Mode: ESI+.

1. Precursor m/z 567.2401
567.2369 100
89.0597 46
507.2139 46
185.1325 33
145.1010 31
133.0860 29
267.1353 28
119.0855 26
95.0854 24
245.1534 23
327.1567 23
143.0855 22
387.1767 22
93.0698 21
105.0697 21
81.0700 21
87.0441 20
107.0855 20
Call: Precursor loses C6H12O6 to 387.1767. Low-mass fragments fit 145.1010 C11H13+, 143.0855 C11H11+, 119.0855 C9H11+, 107.0855 C8H11+, 105.0697 C8H9+, 95.0854 C7H11+, 93.0698 C7H9+, 89.0597 C4H9O2+, 87.0441 C4H7O2+, 81.0700 C6H9+. Elutes at 5.6 min.

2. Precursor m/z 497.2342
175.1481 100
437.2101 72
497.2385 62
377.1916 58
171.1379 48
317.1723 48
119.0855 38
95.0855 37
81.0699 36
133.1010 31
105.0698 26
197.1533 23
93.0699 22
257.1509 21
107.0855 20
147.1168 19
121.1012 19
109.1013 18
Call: Precursor loses C6H12O6 to 317.1723. Low-mass fragments fit 147.1168 C11H15+, 121.1012 C9H13+, 119.0855 C9H11+, 109.1013 C8H13+, 107.0855 C8H11+, 105.0698 C8H9+, 95.0855 C7H11+, 93.0699 C7H9+, 81.0699 C6H9+. Elutes at 5.6 min.

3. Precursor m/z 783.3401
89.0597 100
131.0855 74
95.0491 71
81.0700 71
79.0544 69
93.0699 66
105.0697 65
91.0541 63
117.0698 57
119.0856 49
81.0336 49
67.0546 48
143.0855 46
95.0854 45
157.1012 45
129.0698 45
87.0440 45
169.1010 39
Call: Low-mass fragments fit 169.1010 C13H13+, 157.1012 C12H13+, 143.0855 C11H11+, 131.0855 C10H11+, 129.0698 C10H9+, 119.0856 C9H11+, 117.0698 C9H9+, 105.0697 C8H9+, 95.0854 C7H11+, 93.0699 C7H9+, 91.0541 C7H7+, 89.0597 C4H9O2+, 87.0440 C4H7O2+, 81.0700 C6H9+, 81.0336 C5H5O+, 79.0544 C6H7+, 67.0546 C5H7+. Elutes at 5.6 min.

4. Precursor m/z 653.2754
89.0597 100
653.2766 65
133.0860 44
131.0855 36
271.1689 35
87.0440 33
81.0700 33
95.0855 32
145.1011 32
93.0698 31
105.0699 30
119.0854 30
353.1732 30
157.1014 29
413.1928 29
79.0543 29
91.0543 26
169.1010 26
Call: Low-mass fragments fit 169.1010 C13H13+, 157.1014 C12H13+, 145.1011 C11H13+, 131.0855 C10H11+, 119.0854 C9H11+, 105.0699 C8H9+, 95.0855 C7H11+, 93.0698 C7H9+, 91.0543 C7H7+, 89.0597 C4H9O2+, 87.0440 C4H7O2+, 81.0700 C6H9+, 79.0543 C6H7+. Ranked ion formulas (unconfirmed): C25H50O17P+, score 0.09. Elutes at 5.6 min.

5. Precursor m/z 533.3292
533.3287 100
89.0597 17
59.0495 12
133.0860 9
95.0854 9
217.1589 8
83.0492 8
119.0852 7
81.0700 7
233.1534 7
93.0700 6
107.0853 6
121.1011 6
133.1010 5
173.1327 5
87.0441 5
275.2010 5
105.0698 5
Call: Best ion formula, uncertain: C25H50NaO10+. Another ion of the same compound would help confirm this. Elutes at 5.6 min.
Assigned peaks: 59.0495: C3H7O+; 81.0700: C6H9+; 83.0492: C5H7O+; 87.0441: C4H7O2+; 89.0597: C4H9O2+; 93.0700: C7H9+; 95.0854: C7H11+; 105.0698: C8H9+; 107.0853: C8H11+; 119.0852: C9H11+; 121.1011: C9H13+; 173.1327: C13H17+; 217.1589: C15H21O+; 233.1534: C15H21O2+; 275.2010: C18H27O2+; 533.3287: C25H50NaO10+ precursor

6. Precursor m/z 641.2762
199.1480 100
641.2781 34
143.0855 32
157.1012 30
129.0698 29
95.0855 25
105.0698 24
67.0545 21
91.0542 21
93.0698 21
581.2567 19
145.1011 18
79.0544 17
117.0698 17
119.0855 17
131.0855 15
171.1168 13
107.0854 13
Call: Precursor loses C2H4O2 to 581.2567. Low-mass fragments fit 171.1168 C13H15+, 157.1012 C12H13+, 145.1011 C11H13+, 143.0855 C11H11+, 131.0855 C10H11+, 129.0698 C10H9+, 119.0855 C9H11+, 117.0698 C9H9+, 107.0854 C8H11+, 105.0698 C8H9+, 95.0855 C7H11+, 93.0698 C7H9+, 91.0542 C7H7+, 79.0544 C6H7+, 67.0545 C5H7+. Ranked ion formulas (unconfirmed): C26H45N2O16+, score 0.48; C31H45O14+, score 0.15. Elutes at 5.6 min.

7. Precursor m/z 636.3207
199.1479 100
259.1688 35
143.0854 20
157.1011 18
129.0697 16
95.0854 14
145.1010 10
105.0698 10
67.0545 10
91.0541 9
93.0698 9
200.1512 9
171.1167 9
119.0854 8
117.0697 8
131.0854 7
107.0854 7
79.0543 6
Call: Low-mass fragments fit 171.1167 C13H15+, 157.1011 C12H13+, 145.1010 C11H13+, 143.0854 C11H11+, 131.0854 C10H11+, 129.0697 C10H9+, 119.0854 C9H11+, 117.0697 C9H9+, 107.0854 C8H11+, 105.0698 C8H9+, 95.0854 C7H11+, 93.0698 C7H9+, 91.0541 C7H7+, 79.0543 C6H7+, 67.0545 C5H7+. Elutes at 5.6 min.

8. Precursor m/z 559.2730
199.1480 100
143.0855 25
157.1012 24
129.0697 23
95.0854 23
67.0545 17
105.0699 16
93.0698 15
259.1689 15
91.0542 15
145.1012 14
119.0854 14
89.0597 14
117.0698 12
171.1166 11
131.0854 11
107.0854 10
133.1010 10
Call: Best ion formula, uncertain: C27H43O12+. Elutes at 5.6 min.
Assigned peaks: 67.0545: C5H7+; 89.0597: C4H9O2+; 91.0542: C7H7+; 93.0698: C7H9+; 95.0854: C7H11+; 105.0699: C8H9+; 107.0854: C8H11+; 117.0698: C9H9+; 119.0854: C9H11+; 129.0697: C10H9+; 131.0854: C10H11+; 143.0855: C11H11+; 145.1012: C11H13+; 157.1012: C12H13+; 171.1166: C13H15+; 199.1480: C15H19+; 259.1689: C17H23O2+

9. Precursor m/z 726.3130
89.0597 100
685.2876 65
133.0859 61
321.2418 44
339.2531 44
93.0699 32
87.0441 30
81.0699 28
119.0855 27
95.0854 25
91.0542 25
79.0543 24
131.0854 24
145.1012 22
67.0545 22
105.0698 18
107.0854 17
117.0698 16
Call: Low-mass fragments fit 145.1012 C11H13+, 131.0854 C10H11+, 119.0855 C9H11+, 117.0698 C9H9+, 107.0854 C8H11+, 105.0698 C8H9+, 95.0854 C7H11+, 93.0699 C7H9+, 91.0542 C7H7+, 89.0597 C4H9O2+, 87.0441 C4H7O2+, 81.0699 C6H9+, 79.0543 C6H7+, 67.0545 C5H7+. Ranked ion formulas (unconfirmed): C31H52NO18+, score 0.21. Elutes at 5.6 min.

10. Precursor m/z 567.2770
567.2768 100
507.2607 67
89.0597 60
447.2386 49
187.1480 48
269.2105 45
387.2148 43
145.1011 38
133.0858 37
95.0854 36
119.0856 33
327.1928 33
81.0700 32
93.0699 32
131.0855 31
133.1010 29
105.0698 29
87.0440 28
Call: C27H44NaO11+; most likely C27H44O11 as [M+Na]+. No structure assigned. Another ion of the same compound would help confirm this. Elutes at 5.6 min.
Assigned peaks: 81.0700: C6H9+; 87.0440: C4H7O2+; 89.0597: C4H9O2+; 93.0699: C7H9+; 95.0854: C7H11+; 105.0698: C8H9+; 119.0856: C9H11+; 131.0855: C10H11+; 145.1011: C11H13+; 187.1480: C14H19+; 269.2105: C16H29O3+; 327.1928: C19H28NaO3+; 387.2148: C21H32NaO5+; 447.2386: C25H35O7+; 507.2607: C27H39O9+ loss of H5NaO2; 567.2768: C27H44NaO11+ precursor

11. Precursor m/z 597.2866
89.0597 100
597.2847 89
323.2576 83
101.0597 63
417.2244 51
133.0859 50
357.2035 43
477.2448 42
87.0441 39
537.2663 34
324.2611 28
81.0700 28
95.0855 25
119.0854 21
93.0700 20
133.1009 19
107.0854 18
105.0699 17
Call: Best ion formula, uncertain: C28H46NaO12+. A better scan would help confirm this. Elutes at 5.6 min.
Assigned peaks: 81.0700: C6H9+; 87.0441: C4H7O2+; 89.0597: C4H9O2+; 93.0700: C7H9+; 95.0855: C7H11+; 101.0597: C5H9O2+; 105.0699: C8H9+; 107.0854: C8H11+; 119.0854: C9H11+; 323.2576: C20H35O3+; 357.2035: C20H30NaO4+; 417.2244: C22H34NaO6+; 477.2448: C24H38NaO8+; 537.2663: C26H42NaO10+ loss of C2H4O2; 597.2847: C28H46NaO12+ precursor

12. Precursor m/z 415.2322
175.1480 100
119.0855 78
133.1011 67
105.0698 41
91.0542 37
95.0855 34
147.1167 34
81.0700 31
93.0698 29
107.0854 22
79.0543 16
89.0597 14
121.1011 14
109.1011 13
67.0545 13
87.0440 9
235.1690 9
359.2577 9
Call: C21H35O8+; most likely C21H34O8 as [M+H]+. No structure assigned. Elutes at 5.7 min.
Structure candidates for C21H34O8 [M+H]+, most likely first: CC(=O)OC(C)C=CC1=C(C)CC(OC2OC(CO)C(O)C(O)C2O)CC1(C)C (in silico) (11%); none of these (89%)
Assigned peaks: 67.0545: C5H7+; 79.0543: C6H7+; 81.0700: C6H9+; 87.0440: C4H7O2+; 89.0597: C4H9O2+; 91.0542: C7H7+; 93.0698: C7H9+; 95.0855: C7H11+; 105.0698: C8H9+; 107.0854: C8H11+; 109.1011: C8H13+; 119.0855: C9H11+; 121.1011: C9H13+; 147.1167: C11H15+; 175.1480: C13H19+; 235.1690: C15H23O2+

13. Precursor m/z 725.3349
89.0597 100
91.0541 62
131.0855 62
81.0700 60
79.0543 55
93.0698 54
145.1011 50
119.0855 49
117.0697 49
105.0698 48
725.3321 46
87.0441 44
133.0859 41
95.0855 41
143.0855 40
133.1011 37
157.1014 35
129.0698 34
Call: Low-mass fragments fit 157.1014 C12H13+, 145.1011 C11H13+, 143.0855 C11H11+, 131.0855 C10H11+, 129.0698 C10H9+, 119.0855 C9H11+, 117.0697 C9H9+, 105.0698 C8H9+, 95.0855 C7H11+, 93.0698 C7H9+, 91.0541 C7H7+, 89.0597 C4H9O2+, 87.0441 C4H7O2+, 81.0700 C6H9+, 79.0543 C6H7+. Ranked ion formulas (unconfirmed): C36H53O15+, score 0.31; C29H58O18P+, score 0.29; C31H53N2O17+, score 0.12. Elutes at 5.7 min.

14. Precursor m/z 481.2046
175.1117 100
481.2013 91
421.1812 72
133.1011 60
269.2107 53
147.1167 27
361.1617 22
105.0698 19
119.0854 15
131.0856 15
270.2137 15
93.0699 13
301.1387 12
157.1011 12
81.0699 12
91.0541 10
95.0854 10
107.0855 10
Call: C22H34NaO10+; most likely C22H34O10 as [M+Na]+. No structure assigned. Elutes at 5.7 min.
Assigned peaks: 81.0699: C6H9+; 91.0541: C7H7+; 93.0699: C7H9+; 95.0854: C7H11+; 105.0698: C8H9+; 107.0855: C8H11+; 119.0854: C9H11+; 131.0856: C10H11+; 147.1167: C11H15+; 157.1011: C12H13+; 175.1117: C12H15O+; 269.2107: C16H29O3+; 361.1617: C18H26NaO6+; 421.1812: C20H30NaO8+ loss of C2H4O2; 481.2013: C22H34NaO10+ precursor

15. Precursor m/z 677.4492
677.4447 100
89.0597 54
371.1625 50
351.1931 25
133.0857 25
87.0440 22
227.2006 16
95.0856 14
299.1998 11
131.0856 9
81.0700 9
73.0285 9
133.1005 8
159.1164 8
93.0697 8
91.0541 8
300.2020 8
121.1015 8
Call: Low-mass fragments fit 159.1164 C12H15+, 131.0856 C10H11+, 121.1015 C9H13+, 95.0856 C7H11+, 93.0697 C7H9+, 91.0541 C7H7+, 89.0597 C4H9O2+, 87.0440 C4H7O2+, 81.0700 C6H9+, 73.0285 C3H5O2+. Elutes at 5.7 min.

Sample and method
Organism or sample type: Homo sapiens
Acquired on: Q Exactive
Study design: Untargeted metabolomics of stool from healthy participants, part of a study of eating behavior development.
Extract: ethanol-water (9:1)
Material: stool
Clinical group: healthy
Method: C18 RP-UHPLC, Q Exactive, positive mode
Study: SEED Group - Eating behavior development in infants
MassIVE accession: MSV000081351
